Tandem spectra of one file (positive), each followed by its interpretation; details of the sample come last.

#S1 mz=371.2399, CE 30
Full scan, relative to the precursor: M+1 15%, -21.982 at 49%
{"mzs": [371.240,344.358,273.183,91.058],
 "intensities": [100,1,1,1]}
Ion formula C18H36NaO6+; adduct and structure open. This ion alone may not settle the call. Retention 670 s.

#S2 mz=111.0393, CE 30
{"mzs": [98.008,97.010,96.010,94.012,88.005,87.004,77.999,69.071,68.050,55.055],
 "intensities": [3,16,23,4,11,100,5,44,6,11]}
No confident formula. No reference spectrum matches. The spectrum may be mixed. Retention 655 s.

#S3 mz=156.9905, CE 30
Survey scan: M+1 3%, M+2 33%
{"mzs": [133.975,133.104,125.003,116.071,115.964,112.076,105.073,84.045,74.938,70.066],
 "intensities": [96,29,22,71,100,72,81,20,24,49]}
No confident formula. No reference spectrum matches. Retention 658 s.

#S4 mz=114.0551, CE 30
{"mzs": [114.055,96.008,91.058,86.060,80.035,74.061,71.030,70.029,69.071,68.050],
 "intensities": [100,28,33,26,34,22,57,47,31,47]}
C5H8NO2+; most likely C5H7NO2 as [M+H]+. No structure assigned. The spectrum may be mixed. Retention 677 s.

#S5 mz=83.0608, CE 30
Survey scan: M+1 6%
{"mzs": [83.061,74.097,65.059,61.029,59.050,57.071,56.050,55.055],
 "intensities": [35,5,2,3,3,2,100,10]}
Neutral losses: HCN to 56.050. By mass alone: 55.055 C4H7+. No confident formula. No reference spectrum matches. Retention 667 s.

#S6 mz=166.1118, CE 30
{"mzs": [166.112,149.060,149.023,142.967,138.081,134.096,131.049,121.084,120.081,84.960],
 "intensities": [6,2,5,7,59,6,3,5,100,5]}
Neutral losses: C2H4 to 138.081. By mass alone: 134.096 C9H12N+, 120.081 C8H10N+. Often a marker: 120.081 (phenylalanine immonium); isomers are possible. No confident formula. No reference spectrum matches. The spectrum may be mixed. Retention 675 s.

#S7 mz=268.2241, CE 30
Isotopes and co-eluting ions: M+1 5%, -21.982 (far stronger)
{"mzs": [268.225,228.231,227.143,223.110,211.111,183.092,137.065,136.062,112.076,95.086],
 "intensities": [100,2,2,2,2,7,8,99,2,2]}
Ion formula C14H31NNaO2+; adduct and structure open. This ion alone may not settle the call. Retention 675 s.

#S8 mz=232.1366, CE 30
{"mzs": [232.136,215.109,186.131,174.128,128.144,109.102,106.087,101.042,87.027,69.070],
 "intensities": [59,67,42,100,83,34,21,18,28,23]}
Ion formula probably C11H22NO2S+. The call may need more than this one scan. Estimated probability 0.83. Retention 661 s.
Assigned peaks: 232.136 = C11H22NO2S+ precursor; 215.109 = C11H19O2S+ (loss of NH3); 186.131 = C10H20NS+ (loss of CH2O2); 128.144 = C8H18N+; 109.102 = C8H13+; 106.087 = C4H12NO2+; 101.042 = C5H9S+; 87.027 = C4H7S+; 69.070 = C5H9+
Chance of each structure for C11H21NO2S [M+H]+: 2-heptyl-1,3-thiazolidine-4-carboxylic acid, CCCCCCCC1NC(C(=O)O)CS1 (49%); none of these (51%)

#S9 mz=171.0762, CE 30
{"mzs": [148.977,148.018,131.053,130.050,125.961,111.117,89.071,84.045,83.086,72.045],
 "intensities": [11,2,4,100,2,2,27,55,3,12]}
[M+H-H2O]+ of C7H12N2O4; best candidate, uncertain: Aceglutamide, CC(=O)NC(CCC(N)=O)C(=O)O. Estimated probability 0.55. The spectrum may be mixed. Retention 676 s.
Assigned peaks: 130.050 = C5H8NO3+ (loss of C2H3N); 89.071 = C3H9N2O+ (loss of C4H2O2); 84.045 = C4H6NO+ (loss of C3H5NO2); 72.045 = C3H6NO+ (loss of C4H5NO2)
Chance of each structure for C7H12N2O4 [M+H-H2O]+: Aceglutamide, CC(=O)NC(CCC(N)=O)C(=O)O (55%); none of these (45%)

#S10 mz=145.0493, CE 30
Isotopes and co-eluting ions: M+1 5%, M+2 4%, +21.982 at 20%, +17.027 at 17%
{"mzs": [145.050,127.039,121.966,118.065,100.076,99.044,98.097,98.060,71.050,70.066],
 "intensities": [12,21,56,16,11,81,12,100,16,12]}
Neutral losses: H2O to 127.039, CH2O2 to 99.044, C2H2O3 to 71.050. By mass alone: 127.039 C6H7O3+, 99.044 C5H7O2+, 71.050 C4H7O+. No confident formula. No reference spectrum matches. Retention 676 s.

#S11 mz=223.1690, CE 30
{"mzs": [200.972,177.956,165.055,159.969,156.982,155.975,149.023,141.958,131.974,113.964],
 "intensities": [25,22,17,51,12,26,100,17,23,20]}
Ion formula C14H23O2+; adduct and structure open. This ion alone may not settle the call. Much of the strong signal is not assigned to this ion. The spectrum may be mixed. Retention 655 s.

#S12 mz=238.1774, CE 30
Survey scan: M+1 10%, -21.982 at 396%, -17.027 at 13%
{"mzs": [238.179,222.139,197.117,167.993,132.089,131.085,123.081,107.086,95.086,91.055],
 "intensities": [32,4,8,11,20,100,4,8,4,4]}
Ion formula C12H25NNaO2+; adduct and structure open. This ion alone may not settle the call. Much of the strong signal is not assigned to this ion. Retention 672 s.

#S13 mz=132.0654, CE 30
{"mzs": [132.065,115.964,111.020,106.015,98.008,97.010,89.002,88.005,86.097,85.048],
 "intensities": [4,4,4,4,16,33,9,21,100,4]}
Ion formula probably C5H10NO3+. Much of the strong signal is not assigned to this ion. The spectrum may be mixed. Retention 677 s.

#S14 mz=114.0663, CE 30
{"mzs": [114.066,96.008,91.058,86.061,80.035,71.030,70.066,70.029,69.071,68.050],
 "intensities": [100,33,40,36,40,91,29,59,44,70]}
Ion formula probably C4H8N3O+. The call may need more than this one scan. The spectrum may be mixed. Retention 678 s.

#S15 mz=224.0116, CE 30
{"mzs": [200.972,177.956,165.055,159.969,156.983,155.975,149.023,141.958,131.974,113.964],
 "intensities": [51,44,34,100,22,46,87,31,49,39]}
No confident formula. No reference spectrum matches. The spectrum may be mixed. Retention 678 s.

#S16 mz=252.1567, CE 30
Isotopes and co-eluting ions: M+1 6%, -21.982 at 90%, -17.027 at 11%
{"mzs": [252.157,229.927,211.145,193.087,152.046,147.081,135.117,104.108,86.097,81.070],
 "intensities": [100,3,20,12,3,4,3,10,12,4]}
Ion formula C12H23NNaO3+; adduct and structure open. This ion alone may not settle the call. Retention 658 s.

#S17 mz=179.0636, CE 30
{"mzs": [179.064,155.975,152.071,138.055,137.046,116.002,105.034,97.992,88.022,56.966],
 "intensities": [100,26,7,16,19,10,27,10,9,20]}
No confident formula. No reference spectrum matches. The spectrum may be mixed. Retention 657 s.

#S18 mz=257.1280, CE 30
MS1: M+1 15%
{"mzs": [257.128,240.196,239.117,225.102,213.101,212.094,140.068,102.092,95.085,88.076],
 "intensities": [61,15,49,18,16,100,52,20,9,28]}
Ion formula probably C15H17N2O2+. Estimated probability 0.65. Retention 668 s.
Assigned peaks: 257.128 = C15H17N2O2+ precursor; 239.117 = C15H15N2O+ (loss of H2O); 225.102 = C14H13N2O+ (loss of CH4O); 212.094 = C13H12N2O+•; 102.092 = C5H12NO+; 95.085 = C7H11+; 88.076 = C4H10NO+

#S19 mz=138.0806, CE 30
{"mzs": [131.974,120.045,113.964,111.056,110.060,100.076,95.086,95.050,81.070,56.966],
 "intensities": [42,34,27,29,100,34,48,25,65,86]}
By mass alone: 111.056 C5H7N2O+, 110.060 C6H8NO+, 95.050 C6H7O+, 81.070 C6H9+. No confident formula. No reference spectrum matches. The spectrum may be mixed. Retention 676 s.

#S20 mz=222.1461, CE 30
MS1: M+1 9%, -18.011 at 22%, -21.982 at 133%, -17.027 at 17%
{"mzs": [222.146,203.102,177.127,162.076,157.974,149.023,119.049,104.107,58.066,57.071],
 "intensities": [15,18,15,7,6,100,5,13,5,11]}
Ion formula probably C11H21NNaO2+. This ion alone may not settle the call. Much of the strong signal is not assigned to this ion. Retention 663 s.

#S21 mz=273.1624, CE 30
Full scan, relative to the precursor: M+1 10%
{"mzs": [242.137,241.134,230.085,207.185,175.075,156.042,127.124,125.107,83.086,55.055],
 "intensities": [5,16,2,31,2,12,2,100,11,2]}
Ion formula probably C13H25N2O2S+. Estimated probability 0.64. Retention 658 s.
Assigned peaks: 207.185 = C13H23N2+ (loss of H2O2S); 125.107 = C7H13N2+; 83.086 = C6H11+
Chance of each structure for C13H24N2O2S [M+H]+: (cyclohexylamino)-cyclohexyliminomethanesulfinic acid, O=S(O)C(=NC1CCCCC1)NC1CCCCC1 (42%); none of these (58%)

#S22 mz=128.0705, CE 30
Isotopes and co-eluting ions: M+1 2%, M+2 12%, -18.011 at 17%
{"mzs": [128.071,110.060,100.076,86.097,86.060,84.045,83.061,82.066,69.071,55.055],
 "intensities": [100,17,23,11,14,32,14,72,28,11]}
Ion formula probably C6H10NO2+. Estimated probability 0.81. Retention 676 s.
Assigned peaks: 128.071 = C6H10NO2+ precursor; 110.060 = C6H8NO+ (loss of H2O); 100.076 = C5H10NO+ (loss of CO); 86.060 = C4H8NO+ (loss of C2H2O); 84.045 = C4H6NO+ (loss of C2H4O); 82.066 = C5H8N+ (loss of CH2O2); 69.071 = C5H9+ (loss of CHNO2); 55.055 = C4H7+ (loss of C2H3NO2)

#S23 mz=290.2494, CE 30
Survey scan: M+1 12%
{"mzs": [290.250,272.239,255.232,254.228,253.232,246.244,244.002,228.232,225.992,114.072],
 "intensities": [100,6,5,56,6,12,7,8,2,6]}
Neutral losses: H2O to 272.239, 2 H2O to 254.228. No confident formula. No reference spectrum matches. Retention 673 s.

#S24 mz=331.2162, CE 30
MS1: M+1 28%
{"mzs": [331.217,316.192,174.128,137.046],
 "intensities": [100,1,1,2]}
Ion formula C23H27N2+; adduct and structure open. This scan alone may not settle the call. Retention 674 s.

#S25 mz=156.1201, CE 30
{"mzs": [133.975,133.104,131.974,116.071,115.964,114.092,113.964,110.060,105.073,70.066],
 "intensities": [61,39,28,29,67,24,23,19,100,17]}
No confident formula. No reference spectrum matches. The spectrum may be mixed. Retention 663 s.

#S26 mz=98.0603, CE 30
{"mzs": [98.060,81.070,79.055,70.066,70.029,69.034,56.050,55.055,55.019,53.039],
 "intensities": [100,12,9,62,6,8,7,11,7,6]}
Ion formula probably C5H8NO+. Estimated probability 0.66. The spectrum may be mixed. Retention 678 s.
Assigned peaks: 98.060 = C5H8NO+ precursor; 70.066 = C4H8N+ (loss of CO); 70.029 = C3H4NO+ (loss of C2H4); 69.034 = C4H5O+ (loss of CH3N); 56.050 = C3H6N+ (loss of C2H2O); 55.055 = C4H7+ (loss of HNCO); 55.019 = C3H3O+ (loss of C2H5N); 53.039 = C4H5+ (loss of CH3NO)

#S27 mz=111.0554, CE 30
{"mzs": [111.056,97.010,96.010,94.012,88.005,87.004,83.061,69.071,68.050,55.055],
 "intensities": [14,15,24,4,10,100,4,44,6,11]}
Ion formula probably C5H7N2O+. The call may need more than this one scan. Much of the strong signal is not assigned to this ion. The spectrum may be mixed. Retention 657 s.

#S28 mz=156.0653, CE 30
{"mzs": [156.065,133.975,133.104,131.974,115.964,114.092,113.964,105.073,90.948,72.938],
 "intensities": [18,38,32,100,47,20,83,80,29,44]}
Ion formula probably C7H10NO3+. Possibly formed in the source. Much of the strong signal is not assigned to this ion. The spectrum may be mixed. Retention 664 s.

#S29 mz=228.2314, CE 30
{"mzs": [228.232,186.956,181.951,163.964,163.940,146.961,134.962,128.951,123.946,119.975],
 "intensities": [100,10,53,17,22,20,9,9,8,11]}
Reads as inorganic or metal-containing ion. Estimated probability 0.80. The spectrum may be mixed. Retention 676 s.

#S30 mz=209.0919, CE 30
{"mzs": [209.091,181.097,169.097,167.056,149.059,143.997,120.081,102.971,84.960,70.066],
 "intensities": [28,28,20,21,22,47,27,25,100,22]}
Ion formula probably C10H13N2O3+. The call may need more than this one scan. The spectrum may be mixed. Retention 666 s.

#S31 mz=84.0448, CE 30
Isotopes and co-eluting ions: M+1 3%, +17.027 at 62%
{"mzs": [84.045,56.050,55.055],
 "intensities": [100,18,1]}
C4H6NO+; most likely C4H5NO as [M+H]+. No structure assigned. Estimated probability 0.80. Retention 674 s.
Assigned peaks: 84.045 = C4H6NO+ precursor; 56.050 = C3H6N+ (loss of CO)

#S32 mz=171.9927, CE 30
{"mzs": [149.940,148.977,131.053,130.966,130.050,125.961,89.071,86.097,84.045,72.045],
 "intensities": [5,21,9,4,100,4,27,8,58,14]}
No confident formula. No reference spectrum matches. The spectrum may be mixed. Retention 677 s.

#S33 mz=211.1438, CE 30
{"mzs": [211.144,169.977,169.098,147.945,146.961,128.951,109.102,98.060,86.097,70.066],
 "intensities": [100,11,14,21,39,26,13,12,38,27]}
Ion formula probably C11H19N2O2+. Estimated probability 0.59. The spectrum may be mixed. Retention 661 s.
Assigned peaks: 211.144 = C11H19N2O2+ precursor; 169.098 = C8H13N2O2+ (loss of C3H6); 109.102 = C8H13+; 98.060 = C5H8NO+; 86.097 = C5H12N+; 70.066 = C4H8N+

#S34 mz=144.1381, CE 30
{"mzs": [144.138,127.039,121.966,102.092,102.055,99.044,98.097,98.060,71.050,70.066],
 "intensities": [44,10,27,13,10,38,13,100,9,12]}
C8H18NO+; most likely C8H17NO as [M+H]+. No structure assigned. Much of the strong signal is not assigned to this ion. The spectrum may be mixed. Retention 678 s.

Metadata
Sample origin: Mus musculus
Acquired on: Thermo Q Exactive Orbitrap
Method: positive mode
Strain: C57BL/6
Treatment: sham surgery
Time: day 21 after surgery
Material: kidney
Sample metadata: chromatography: Reversed phase; ACQUITY UPLC® HSS T3 column
Study: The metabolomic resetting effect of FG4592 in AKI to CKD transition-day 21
